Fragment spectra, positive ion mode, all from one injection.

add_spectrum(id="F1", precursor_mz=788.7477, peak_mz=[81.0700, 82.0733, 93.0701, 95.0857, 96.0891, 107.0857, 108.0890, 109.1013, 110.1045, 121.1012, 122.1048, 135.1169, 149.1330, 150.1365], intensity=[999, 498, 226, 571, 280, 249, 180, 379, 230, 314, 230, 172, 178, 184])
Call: Low-mass fragments fit 149.1330 C11H17+, 135.1169 C10H15+, 121.1012 C9H13+, 109.1013 C8H13+, 107.0857 C8H11+, 95.0857 C7H11+, 93.0701 C7H9+, 81.0700 C6H9+. Eluted at 548 s. CE 30.

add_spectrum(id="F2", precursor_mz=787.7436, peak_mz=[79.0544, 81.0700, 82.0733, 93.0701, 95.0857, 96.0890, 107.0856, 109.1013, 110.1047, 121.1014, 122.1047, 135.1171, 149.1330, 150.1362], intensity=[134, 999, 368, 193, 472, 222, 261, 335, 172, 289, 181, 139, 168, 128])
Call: Low-mass fragments fit 149.1330 C11H17+, 135.1171 C10H15+, 121.1014 C9H13+, 109.1013 C8H13+, 107.0856 C8H11+, 95.0857 C7H11+, 93.0701 C7H9+, 81.0700 C6H9+, 79.0544 C6H7+. Eluted at 549 s. CE 30.

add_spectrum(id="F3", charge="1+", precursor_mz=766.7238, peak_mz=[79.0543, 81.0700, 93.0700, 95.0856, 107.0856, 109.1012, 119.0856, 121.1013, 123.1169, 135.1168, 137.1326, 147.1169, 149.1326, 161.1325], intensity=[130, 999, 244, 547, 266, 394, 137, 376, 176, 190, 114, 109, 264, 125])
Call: Low-mass fragments fit 161.1325 C12H17+, 149.1326 C11H17+, 147.1169 C11H15+, 137.1326 C10H17+, 135.1168 C10H15+, 123.1169 C9H15+, 121.1013 C9H13+, 119.0856 C9H11+, 109.1012 C8H13+, 107.0856 C8H11+, 95.0856 C7H11+, 93.0700 C7H9+, 81.0700 C6H9+, 79.0543 C6H7+. Eluted at 549 s. CE 30.

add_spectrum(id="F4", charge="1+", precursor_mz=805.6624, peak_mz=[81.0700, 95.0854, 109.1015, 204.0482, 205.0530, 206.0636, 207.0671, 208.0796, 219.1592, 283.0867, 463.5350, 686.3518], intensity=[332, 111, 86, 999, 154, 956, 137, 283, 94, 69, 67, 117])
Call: Low-mass fragments fit 109.1015 C8H13+, 95.0854 C7H11+, 81.0700 C6H9+. Eluted at 550 s. CE 30.

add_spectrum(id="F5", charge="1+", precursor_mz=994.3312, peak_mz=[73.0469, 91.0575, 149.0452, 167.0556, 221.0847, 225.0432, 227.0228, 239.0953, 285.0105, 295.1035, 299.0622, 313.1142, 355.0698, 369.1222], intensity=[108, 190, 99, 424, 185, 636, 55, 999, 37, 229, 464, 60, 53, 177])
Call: Reads as siloxane background ion. Estimated probability 0.95. Eluted at 550 s. CE 30.

add_spectrum(id="F6", charge="1+", precursor_mz=366.2643, peak_mz=[88.1123], intensity=[999], ion=["C5H14N+"])
Call: Ion formula C21H36NO4+; adduct and structure open. This scan alone may not settle the call. Estimated probability 0.95. Eluted at 550 s. CE 30.

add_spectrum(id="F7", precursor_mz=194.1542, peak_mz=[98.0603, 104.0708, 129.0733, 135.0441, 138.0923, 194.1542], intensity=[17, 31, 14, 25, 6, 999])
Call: Neutral losses: C4H8 to 138.0923. Low-mass fragments fit 98.0603 C5H8NO+. Eluted at 550 s. CE 30.

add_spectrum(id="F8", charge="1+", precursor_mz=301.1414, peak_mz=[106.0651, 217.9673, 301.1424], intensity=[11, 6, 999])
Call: Best ion formula, uncertain: C16H22NaO4+. This scan alone may not settle the call. Eluted at 552 s. CE 30.

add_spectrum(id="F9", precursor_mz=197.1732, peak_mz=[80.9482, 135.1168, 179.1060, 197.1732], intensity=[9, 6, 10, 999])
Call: Ion formula C12H22NO+; adduct and structure open. What was isolated is the M+1 isotope of that ion. Eluted at 552 s. CE 30.

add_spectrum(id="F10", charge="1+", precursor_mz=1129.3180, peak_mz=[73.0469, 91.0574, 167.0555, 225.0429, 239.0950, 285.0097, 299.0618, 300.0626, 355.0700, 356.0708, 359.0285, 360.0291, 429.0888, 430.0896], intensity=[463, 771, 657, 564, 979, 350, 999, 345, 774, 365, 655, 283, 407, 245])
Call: Reads as siloxane background ion. Estimated probability 0.95. Eluted at 553 s. CE 30.

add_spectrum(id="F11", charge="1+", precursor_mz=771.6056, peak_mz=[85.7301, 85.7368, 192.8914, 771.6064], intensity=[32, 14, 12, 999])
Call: Best ion formula, uncertain: C53H80NaO2+. This ion alone may not settle the call. Eluted at 555 s. CE 30.

add_spectrum(id="F12", charge="1+", precursor_mz=279.1594, peak_mz=[149.0236, 205.0862], intensity=[999, 23], ion=["C8H5O3+", ""])
Call: [M+H]+ of C16H22O4; a weak lead is Dibutyl phthalate, CCCCOC(=O)c1ccccc1C(=O)OCCCC or something close to it. Estimated probability 0.64. Eluted at 555 s. CE 30.
Candidates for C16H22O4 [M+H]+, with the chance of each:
Dibutyl phthalate, CCCCOC(=O)c1ccccc1C(=O)OCCCC: 48%
Diisobutyl phthalate, CC(C)COC(=O)c1ccccc1C(=O)OCC(C)C: 7%
Octyl hydrogen phthalate, CCCCCCCCOC(=O)c1ccccc1C(=O)O: 5%
MEHP, CCCCC(CC)COC(=O)c1ccccc1C(=O)O: 4%
other: 36%

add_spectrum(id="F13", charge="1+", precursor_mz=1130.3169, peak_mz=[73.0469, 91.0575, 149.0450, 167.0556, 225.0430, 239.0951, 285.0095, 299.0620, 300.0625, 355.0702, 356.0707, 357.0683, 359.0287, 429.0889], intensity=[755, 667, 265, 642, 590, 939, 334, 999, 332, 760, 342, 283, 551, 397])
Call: Reads as siloxane background ion. Estimated probability 0.95. Eluted at 556 s. CE 30.

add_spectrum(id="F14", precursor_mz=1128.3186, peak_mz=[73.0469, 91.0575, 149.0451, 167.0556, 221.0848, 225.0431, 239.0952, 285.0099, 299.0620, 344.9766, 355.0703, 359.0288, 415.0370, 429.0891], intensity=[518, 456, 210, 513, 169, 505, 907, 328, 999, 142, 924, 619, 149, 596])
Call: Reads as siloxane background ion. Estimated probability 0.95. Eluted at 556 s. CE 30.

add_spectrum(id="F15", charge="1+", precursor_mz=766.6509, peak_mz=[81.0700, 93.0701, 95.0857, 107.0856, 109.1013, 119.0856, 121.1014, 123.1170, 135.1169, 137.1326, 147.1169, 149.1327, 151.0755, 163.1483], intensity=[775, 192, 600, 285, 444, 133, 322, 288, 278, 147, 137, 299, 999, 153], ion=["C6H9+", "C7H9+", "C7H11+", "C8H11+", "C8H13+", "C9H11+", "C9H13+", "C9H15+", "C10H15+", "C10H17+", "C11H15+", "C11H17+", "C9H11O2+", "C12H19+"])
Call: Tentatively Plastoquinone, CC(C)=CCCC(C)=CCCC(C)=CCCC(C)=CCCC(C)=CCCC(C)=CCCC(C)=CCCC(C)=CCCC(C)=CCC1=CC(=O)C(C)=C(C)C1=O (C53H80O2, [M+NH4]+). Estimated probability 0.67. Eluted at 557 s. CE 30.
Candidates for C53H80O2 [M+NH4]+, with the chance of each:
Plastoquinone, CC(C)=CCCC(C)=CCCC(C)=CCCC(C)=CCCC(C)=CCCC(C)=CCCC(C)=CCCC(C)=CCCC(C)=CCC1=CC(=O)C(C)=C(C)C1=O: 67%
other: 33%

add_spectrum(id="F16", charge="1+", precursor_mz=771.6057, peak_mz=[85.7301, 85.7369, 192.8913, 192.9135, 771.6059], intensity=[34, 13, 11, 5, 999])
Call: Best ion formula, uncertain: C53H80NaO2+. This ion alone may not settle the call. Eluted at 557 s. CE 30.

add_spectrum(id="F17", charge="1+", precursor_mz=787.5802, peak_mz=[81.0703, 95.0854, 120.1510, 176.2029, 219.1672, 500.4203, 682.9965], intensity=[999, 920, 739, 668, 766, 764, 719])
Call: Best ion formula, uncertain: C53H80KO2+. This ion alone may not settle the call. Eluted at 557 s. CE 30.

add_spectrum(id="F18", charge="1+", precursor_mz=749.6242, peak_mz=[81.0700, 95.0856, 107.0856, 109.1013, 121.1013, 123.1169, 135.1169, 147.1169, 149.1326, 151.0754, 163.1482, 191.1067, 203.1068, 749.6230], intensity=[405, 419, 182, 370, 215, 225, 211, 129, 249, 999, 145, 155, 145, 916], ion=["C6H9+", "C7H11+", "C8H11+", "C8H13+", "C9H13+", "C9H15+", "C10H15+", "C11H15+", "C11H17+", "C9H11O2+", "C12H19+", "C12H15O2+", "C13H15O2+", "C53H81O2+ (precursor)"])
Call: Best ion formula, uncertain: C53H81O2+. Class: Prenol lipids. Estimated probability 0.76. Eluted at 558 s. CE 30.
Candidates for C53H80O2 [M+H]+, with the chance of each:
Plastoquinone, CC(C)=CCCC(C)=CCCC(C)=CCCC(C)=CCCC(C)=CCCC(C)=CCCC(C)=CCCC(C)=CCCC(C)=CCC1=CC(=O)C(C)=C(C)C1=O: 23%
CC(C)=CCCC(C)=CCCC(C)=CCCC(C)=CCCC(C)=CCCC=C(C)CCC(C)=CCCC(C)=CCCC(C)=CCC1=CC(=O)C(C)=C(C)C1=O: 4%
other: 73%

add_spectrum(id="F19", charge="1+", precursor_mz=366.2642, peak_mz=[88.1122], intensity=[999], ion=["C5H14N+"])
Call: Best ion formula, uncertain: C21H36NO4+. Estimated probability 0.83. Eluted at 558 s. CE 30.

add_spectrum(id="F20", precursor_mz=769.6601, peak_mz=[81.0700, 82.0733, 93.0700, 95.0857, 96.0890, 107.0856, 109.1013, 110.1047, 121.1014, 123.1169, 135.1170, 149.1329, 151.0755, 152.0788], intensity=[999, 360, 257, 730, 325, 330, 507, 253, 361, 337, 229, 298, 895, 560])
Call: Low-mass fragments fit 151.0755 C9H11O2+, 149.1329 C11H17+, 135.1170 C10H15+, 123.1169 C9H15+, 121.1014 C9H13+, 109.1013 C8H13+, 107.0856 C8H11+, 95.0857 C7H11+, 93.0700 C7H9+, 81.0700 C6H9+. Eluted at 559 s. CE 30.

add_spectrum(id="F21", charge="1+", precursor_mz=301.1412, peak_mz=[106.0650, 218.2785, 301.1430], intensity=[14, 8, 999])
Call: Best ion formula, uncertain: C16H22NaO4+. This scan alone may not settle the call. Eluted at 559 s. CE 30.

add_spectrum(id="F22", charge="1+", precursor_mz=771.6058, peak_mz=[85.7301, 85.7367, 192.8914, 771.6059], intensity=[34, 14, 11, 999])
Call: Best ion formula, uncertain: C53H80NaO2+. This ion alone may not settle the call. Eluted at 560 s. CE 30.

add_spectrum(id="F23", charge="1+", precursor_mz=130.1593, peak_mz=[74.0966, 74.3972, 88.1122, 130.1592], intensity=[86, 11, 531, 999], ion=["C4H12N+ (C4H8 lost)", "", "C5H14N+ (C3H6 lost)", "C8H20N+ (precursor)"])
Call: Ion formula C8H20N+; adduct and structure open. Estimated probability 1.00. Eluted at 561 s. CE 30.

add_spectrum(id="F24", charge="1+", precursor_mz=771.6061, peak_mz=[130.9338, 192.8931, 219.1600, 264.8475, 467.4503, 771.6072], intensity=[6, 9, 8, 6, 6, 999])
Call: Best ion formula, uncertain: C53H80NaO2+. This ion alone may not settle the call. Eluted at 563 s. CE 30.

add_spectrum(id="F25", charge="1+", precursor_mz=279.1595, peak_mz=[149.0235, 205.0862], intensity=[999, 21], ion=["C8H5O3+", ""])
Call: [M+H]+ of C16H22O4; a weak lead is Dibutyl phthalate, CCCCOC(=O)c1ccccc1C(=O)OCCCC or something close to it. Estimated probability 0.63. Eluted at 563 s. CE 30.
Candidates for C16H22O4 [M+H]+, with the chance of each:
Dibutyl phthalate, CCCCOC(=O)c1ccccc1C(=O)OCCCC: 48%
Diisobutyl phthalate, CC(C)COC(=O)c1ccccc1C(=O)OCC(C)C: 7%
Octyl hydrogen phthalate, CCCCCCCCOC(=O)c1ccccc1C(=O)O: 5%
other: 40%

add_spectrum(id="F26", precursor_mz=156.1134, peak_mz=[84.0810, 111.0918, 112.0759, 156.1134], intensity=[137, 999, 57, 170], ion=["C5H10N+ (C2H4N2O lost)", "C6H11N2+ (CH3NO lost)", "C6H10NO+ (CH4N2 lost)", "C7H14N3O+ (precursor)"])
Call: Ion C7H14N3O+, likely [M+H]+ of C7H13N3O; structure open. Class: Carboxylic acids and derivatives. Estimated probability 0.71. Eluted at 565 s. CE 30.

add_spectrum(id="F27", charge="1+", precursor_mz=130.1593, peak_mz=[74.0966, 88.1122, 130.1592], intensity=[113, 518, 999], ion=["C4H12N+ (C4H8 lost)", "C5H14N+ (C3H6 lost)", "C8H20N+ (precursor)"])
Call: Ion formula C8H20N+; adduct and structure open. Estimated probability 1.00. Eluted at 567 s. CE 30.

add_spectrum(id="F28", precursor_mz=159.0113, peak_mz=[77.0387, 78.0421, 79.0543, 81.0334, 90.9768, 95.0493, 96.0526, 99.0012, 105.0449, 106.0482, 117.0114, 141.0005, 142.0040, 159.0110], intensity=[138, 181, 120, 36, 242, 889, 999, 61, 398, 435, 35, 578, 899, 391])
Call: Ion formula C6H7O3S+; adduct and structure open. Some main peaks are unassigned, so the spectrum may be mixed. Eluted at 567 s. CE 30.

add_spectrum(id="F29", precursor_mz=219.0479, peak_mz=[77.0387, 82.9450, 90.9768, 95.0493, 105.0447, 141.0005, 219.0477], intensity=[101, 550, 155, 614, 248, 999, 994], ion=["C6H5+", "", "", "C6H7O+", "", "C6H5O2S+ (C6H6 lost)", "C12H11O2S+ (precursor)"])
Call: [M+H]+ of C12H10O2S; probably Diphenylsulfone, O=S(=O)(c1ccccc1)c1ccccc1 or a near isomer. Estimated probability 0.82. Eluted at 569 s. CE 30.
Candidates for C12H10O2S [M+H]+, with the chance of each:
Diphenylsulfone, O=S(=O)(c1ccccc1)c1ccccc1: 45%
other: 55%

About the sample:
Organism: Arabidopsis thaliana
Mass spectrometer: Thermo Q Exactive HF hybrid Orbitrap
Method: lipidomics, CSH C18, positive mode
Material: plant tissue
Project: Arabidopsis Nit1 knockout metabolomics
